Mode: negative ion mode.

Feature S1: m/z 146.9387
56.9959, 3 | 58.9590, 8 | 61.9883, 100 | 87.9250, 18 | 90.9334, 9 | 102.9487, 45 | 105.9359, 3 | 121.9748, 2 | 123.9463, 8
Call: Likely inorganic or metal-containing ion. Confidence 0.80. RT = 12.9 min CE 30.

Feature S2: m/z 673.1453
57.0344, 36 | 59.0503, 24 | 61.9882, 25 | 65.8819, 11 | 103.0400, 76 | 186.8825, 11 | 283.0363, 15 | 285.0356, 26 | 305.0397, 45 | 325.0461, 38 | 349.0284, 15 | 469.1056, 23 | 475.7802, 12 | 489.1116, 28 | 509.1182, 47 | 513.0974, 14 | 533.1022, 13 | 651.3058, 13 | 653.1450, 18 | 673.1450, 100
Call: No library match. Formula: undetermined. RT = 13.0 min CE 30.

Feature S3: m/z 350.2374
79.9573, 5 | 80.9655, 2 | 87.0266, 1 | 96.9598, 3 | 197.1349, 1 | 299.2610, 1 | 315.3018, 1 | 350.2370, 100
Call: Ion formula probably C17H36NO4S-. Confidence 0.62. RT = 12.8 min CE 30.
Chance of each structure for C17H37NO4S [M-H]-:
Capnine, CC(C)CCCCCCCCCCCC(O)C(N)CS(=O)(=O)O: 0.26
something else: 0.74
Peaks:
m/z 350.2370 C17H36NO4S- precursor
m/z 96.9598 HO4S-
m/z 87.0266 C4H7S-
m/z 80.9655 HO3S-

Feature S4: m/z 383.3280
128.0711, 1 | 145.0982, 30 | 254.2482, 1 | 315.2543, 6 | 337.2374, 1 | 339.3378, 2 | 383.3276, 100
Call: Tentatively 2-amino-6-(hexadecanoylamino)hexanoic acid, CCCCCCCCCCCCCCCC(=O)NCCCCC(N)C(=O)O or a related isomer (C22H44N2O3, [M-H]-). Class: Carboxylic acids and derivatives. Confidence 0.67. RT = 12.9 min CE 30.
Chance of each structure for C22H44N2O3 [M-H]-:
2-amino-6-(hexadecanoylamino)hexanoic acid, CCCCCCCCCCCCCCCC(=O)NCCCCC(N)C(=O)O: 0.67
Lys-C16:0, CCCCCCCCCCCCCCCC(=O)NC(CCCCN)C(=O)O: 0.05
something else: 0.28
Peaks:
m/z 383.3276 C22H43N2O3- precursor
m/z 339.3378 C21H43N2O- (CO2 lost)
m/z 254.2482 C16H32NO-
m/z 145.0982 C6H13N2O2-

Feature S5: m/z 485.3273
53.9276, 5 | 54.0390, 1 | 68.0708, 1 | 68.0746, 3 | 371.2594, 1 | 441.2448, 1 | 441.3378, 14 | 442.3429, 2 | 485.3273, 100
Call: C30H45O5-; most likely C30H46O5 as [M-H]-. No structure assigned. Confidence 0.81. RT = 12.9 min CE 30.
Chance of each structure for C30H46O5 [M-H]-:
Quinovic acid, CC1CCC2(C(=O)O)CCC3(C(=O)O)C(=CCC4C5(C)CCC(O)C(C)(C)C5CCC43C)C2C1C: 0.12
C=C(C)C1CCC2(C(=O)O)CCC3(C)C(CCC4C5(C)C(O)CCC(C)(C(=O)O)C5CCC43C)C12: 0.12
C=C(C)C1CCC2(C(=O)O)CCC3(C(=O)O)C(CCC4C5(C)CCC(O)C(C)(C)C5CCC43C)C12: 0.09
something else: 0.67
Peaks:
m/z 485.3273 C30H45O5- precursor
m/z 441.3378 C29H45O3- (CO2 lost)

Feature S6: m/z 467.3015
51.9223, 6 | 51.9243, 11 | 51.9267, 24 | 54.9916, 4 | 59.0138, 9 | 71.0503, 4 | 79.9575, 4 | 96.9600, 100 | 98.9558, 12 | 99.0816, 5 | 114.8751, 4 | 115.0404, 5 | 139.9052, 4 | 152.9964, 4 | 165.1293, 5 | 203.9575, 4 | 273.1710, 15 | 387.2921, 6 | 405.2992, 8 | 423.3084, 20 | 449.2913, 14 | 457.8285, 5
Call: Tentatively cholesterol sulfate, CC(C)CCCC(C)C1CCC2C3CC=C4CC(OS(=O)(=O)O)CCC4(C)C3CCC12C or a related isomer (C27H46O4S, [M-H]-). What was isolated is the M+2 isotope of that ion. Confidence 0.52. The spectrum may be mixed. RT = 12.8 min CE 30.

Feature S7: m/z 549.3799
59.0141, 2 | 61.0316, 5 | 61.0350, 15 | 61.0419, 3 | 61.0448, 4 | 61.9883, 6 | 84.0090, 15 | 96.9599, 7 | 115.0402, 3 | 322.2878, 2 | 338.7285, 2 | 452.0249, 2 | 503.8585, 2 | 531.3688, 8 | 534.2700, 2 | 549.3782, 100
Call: Ion formula probably C32H53O7-. Another ion of the same compound would help confirm this. The spectrum may be mixed. RT = 12.7 min CE 30.

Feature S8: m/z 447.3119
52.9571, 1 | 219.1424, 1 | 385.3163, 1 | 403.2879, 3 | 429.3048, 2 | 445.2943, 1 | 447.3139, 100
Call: Ion formula probably C27H43O5-. RT = 12.8 min CE 30.

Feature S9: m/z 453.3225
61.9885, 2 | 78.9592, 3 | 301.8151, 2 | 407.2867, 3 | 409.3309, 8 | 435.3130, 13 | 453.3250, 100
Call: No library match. Tentative formulas, best first: C26H45O6- 0.94. Assuming C26H45O6-: fragment formulas: 435.3130 C26H43O5-, 409.3309 C25H45O4-. Mass differences fit CO2 to 409.3309. RT = 12.8 min CE 30.

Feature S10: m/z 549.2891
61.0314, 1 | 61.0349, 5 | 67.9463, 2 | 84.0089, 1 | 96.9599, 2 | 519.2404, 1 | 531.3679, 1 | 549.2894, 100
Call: Ion formula probably C30H45O7S-. RT = 12.7 min CE 30.

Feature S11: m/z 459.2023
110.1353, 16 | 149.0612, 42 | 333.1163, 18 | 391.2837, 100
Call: Ion formula probably C25H31O8-. RT = 12.7 min CE 30.

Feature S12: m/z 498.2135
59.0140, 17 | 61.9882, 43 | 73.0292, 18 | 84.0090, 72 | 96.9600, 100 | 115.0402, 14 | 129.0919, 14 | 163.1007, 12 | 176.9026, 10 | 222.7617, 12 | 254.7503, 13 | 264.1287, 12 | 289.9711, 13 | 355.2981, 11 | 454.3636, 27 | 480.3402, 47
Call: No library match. Formula: undetermined. RT = 12.7 min CE 30.

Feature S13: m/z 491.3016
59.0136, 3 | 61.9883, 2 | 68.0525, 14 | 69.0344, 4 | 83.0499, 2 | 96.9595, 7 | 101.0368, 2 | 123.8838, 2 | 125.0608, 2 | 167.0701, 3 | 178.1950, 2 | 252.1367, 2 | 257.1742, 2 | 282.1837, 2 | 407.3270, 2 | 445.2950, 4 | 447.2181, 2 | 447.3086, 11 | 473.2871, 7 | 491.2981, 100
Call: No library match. Formula: undetermined. Mass differences fit CH2O2 to 445.2950. RT = 12.8 min CE 30.

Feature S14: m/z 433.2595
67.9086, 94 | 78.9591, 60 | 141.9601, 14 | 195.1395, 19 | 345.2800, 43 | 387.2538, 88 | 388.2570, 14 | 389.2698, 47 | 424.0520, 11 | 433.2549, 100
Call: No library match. Formula: undetermined. Mass differences fit CO2 to 389.2698, CH2O2 to 387.2538. RT = 12.8 min CE 30.

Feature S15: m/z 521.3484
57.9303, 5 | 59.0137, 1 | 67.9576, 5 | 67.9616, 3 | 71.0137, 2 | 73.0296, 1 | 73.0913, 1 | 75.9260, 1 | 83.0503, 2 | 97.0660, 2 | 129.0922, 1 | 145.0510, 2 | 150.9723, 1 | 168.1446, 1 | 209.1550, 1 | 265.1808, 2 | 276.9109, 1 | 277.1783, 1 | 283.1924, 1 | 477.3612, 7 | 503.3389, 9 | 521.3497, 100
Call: Ion formula probably C30H49O7-. RT = 12.8 min CE 30.

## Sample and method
MS platform: Thermo Scientific Q Exactive Plus
